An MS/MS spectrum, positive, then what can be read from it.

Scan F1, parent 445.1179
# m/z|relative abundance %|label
57.069|30|C4H9+
69.069|33|C5H9+
71.085|21|C5H11+
73.046|61|
81.069|21|C6H9+
83.085|27|C6H11+
91.057|65|C4H11S+
95.085|23|C7H11+
97.100|23|C7H13+
109.100|15|C8H13+
139.074|60|C8H11O2+
149.043|14|C5H9O5+
165.054|19|C9H9O3+
167.055|30|
225.042|14|
307.299|19|
342.996|15|
359.027|100|
Tentative composition C20H26KN2O5S+. It comes off at 16.4 min.

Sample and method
Organism: Homo sapiens
MS platform: Orbitrap Fusion Lumos
Study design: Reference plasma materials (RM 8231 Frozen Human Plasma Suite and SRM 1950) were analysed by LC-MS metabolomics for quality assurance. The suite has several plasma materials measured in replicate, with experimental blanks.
Run details: method: C18 HSS T3, positive mode; group: suite 1 material A; material: plasma (NIST RM 8231 suite); extract: cold ethanol protein precipitation
Data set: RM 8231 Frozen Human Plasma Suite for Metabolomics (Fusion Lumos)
